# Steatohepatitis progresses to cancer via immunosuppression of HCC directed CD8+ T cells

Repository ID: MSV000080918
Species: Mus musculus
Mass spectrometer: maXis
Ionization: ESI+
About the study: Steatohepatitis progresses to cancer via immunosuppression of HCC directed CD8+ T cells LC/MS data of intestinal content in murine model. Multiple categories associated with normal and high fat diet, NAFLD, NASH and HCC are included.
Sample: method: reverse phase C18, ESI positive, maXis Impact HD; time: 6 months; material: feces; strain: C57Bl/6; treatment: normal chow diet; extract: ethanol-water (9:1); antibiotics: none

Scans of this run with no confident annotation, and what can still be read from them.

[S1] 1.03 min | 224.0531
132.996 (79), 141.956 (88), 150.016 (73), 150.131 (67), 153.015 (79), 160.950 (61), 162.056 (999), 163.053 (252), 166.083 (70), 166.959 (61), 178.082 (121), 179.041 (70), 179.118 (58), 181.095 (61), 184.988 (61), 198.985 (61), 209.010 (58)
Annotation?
Likely formula C10H9NO5 ([M+H]+, ion C10H10NO5+). This scan alone may not settle the call.
Ranked candidates for C10H9NO5 [M+H]+: 2,3-dihydro-3,5-dihydroxy-2-oxo-3-indoleacetic acid, O=C(O)CC1(O)C(=O)Nc2ccc(O)cc21, p=29%; 3-(2-carboxyethanimidoyl)-2-hydroxybenzoic acid, N=C(CC(=O)O)c1cccc(C(=O)O)c1O, p=3%; none of these, p=68%
Peak assignments: 162.056 C9H8NO2+ (loss of CH2O3)

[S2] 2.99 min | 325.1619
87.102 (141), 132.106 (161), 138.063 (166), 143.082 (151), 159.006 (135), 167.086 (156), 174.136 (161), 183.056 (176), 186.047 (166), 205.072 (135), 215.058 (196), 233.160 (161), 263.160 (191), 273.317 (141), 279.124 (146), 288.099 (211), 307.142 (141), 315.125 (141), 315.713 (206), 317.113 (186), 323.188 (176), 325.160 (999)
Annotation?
Tentative composition C15H26NaO6+. This ion alone may not settle the call. Much of the strong signal is not assigned to this ion.

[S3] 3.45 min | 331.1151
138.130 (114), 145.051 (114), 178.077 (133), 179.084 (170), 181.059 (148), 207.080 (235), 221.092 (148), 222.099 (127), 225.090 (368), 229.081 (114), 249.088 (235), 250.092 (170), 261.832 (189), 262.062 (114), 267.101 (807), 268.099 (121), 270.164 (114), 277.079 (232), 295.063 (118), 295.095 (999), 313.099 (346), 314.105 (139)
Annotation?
Tentative composition C18H19O6+.

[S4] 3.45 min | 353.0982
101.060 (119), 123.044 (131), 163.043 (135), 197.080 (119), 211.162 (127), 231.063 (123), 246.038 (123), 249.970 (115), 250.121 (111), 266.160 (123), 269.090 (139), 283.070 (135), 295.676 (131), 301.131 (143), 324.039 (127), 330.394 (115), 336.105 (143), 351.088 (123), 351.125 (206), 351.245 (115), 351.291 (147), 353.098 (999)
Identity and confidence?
Tentative composition C18H18NaO6+. This ion alone may not settle the call. Much of the strong signal is not assigned to this ion.

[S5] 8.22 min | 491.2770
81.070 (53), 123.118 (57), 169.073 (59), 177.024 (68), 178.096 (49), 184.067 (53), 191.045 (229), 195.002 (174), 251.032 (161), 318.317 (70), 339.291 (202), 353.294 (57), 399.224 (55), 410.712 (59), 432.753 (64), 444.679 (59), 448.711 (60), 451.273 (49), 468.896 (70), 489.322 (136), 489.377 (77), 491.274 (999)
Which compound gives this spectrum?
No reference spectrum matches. No confident formula. By mass alone: 123.118 C9H15+, 81.070 C6H9+.

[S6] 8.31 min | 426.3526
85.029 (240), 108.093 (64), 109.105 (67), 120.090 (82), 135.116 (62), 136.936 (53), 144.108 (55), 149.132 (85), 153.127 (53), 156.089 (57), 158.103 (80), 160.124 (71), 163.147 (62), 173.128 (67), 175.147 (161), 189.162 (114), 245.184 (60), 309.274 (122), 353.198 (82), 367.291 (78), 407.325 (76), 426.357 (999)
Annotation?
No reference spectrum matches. No confident formula. By mass alone: 149.132 C11H17+, 135.116 C10H15+, 85.029 C4H5O2+.

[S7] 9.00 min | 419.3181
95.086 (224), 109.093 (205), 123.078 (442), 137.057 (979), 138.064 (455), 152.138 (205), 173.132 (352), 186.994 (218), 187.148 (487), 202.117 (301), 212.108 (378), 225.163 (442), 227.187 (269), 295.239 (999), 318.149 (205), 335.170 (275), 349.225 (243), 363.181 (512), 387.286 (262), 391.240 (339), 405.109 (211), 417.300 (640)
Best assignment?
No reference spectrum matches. No confident formula. By mass alone: 173.132 C13H17+, 95.086 C7H11+.

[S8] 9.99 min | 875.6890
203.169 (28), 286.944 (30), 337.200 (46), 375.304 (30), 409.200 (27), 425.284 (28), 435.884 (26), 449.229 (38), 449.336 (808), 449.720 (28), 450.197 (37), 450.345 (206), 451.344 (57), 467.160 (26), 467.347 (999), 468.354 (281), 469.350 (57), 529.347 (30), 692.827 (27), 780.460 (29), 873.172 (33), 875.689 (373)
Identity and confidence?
Tentative composition C58H92NaO4+. This ion alone may not settle the call.
Peak assignments: 450.345 C29H47NaO2+•; 467.347 C29H48NaO3+; 468.354 C29H49NaO3+•; 875.689 precursor

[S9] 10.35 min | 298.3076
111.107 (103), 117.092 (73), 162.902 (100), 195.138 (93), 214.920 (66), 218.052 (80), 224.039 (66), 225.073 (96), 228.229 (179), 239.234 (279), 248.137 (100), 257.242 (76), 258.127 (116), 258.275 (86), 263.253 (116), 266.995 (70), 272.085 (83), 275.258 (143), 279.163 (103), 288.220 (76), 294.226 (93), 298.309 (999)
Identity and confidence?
Tentative composition C19H40NO+. This scan alone may not settle the call. Much of the strong signal is not assigned to this ion.

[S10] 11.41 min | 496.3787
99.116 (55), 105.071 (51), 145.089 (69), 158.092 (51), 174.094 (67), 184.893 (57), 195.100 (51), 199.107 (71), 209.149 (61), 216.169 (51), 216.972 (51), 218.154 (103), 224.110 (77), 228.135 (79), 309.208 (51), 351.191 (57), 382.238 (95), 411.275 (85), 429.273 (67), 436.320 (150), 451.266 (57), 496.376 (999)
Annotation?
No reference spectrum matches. No confident formula. By mass alone: 158.092 C6H12N3O2+, 105.071 C8H9+, 99.116 C7H15+.

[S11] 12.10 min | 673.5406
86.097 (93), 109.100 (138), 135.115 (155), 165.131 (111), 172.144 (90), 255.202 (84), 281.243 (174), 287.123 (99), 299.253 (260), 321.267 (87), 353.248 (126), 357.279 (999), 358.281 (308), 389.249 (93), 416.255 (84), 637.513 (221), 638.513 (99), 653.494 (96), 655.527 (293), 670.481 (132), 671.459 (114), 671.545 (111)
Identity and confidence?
Ion formula C42H73O6+; adduct and structure open. This scan alone may not settle the call.

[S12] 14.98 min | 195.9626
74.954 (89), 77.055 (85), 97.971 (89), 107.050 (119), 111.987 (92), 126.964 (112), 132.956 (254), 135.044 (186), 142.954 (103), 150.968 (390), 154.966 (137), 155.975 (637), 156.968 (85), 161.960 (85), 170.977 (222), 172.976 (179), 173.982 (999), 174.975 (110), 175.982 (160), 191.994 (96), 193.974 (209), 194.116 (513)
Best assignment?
Likely inorganic or metal-containing ion. This scan alone may not settle the call.
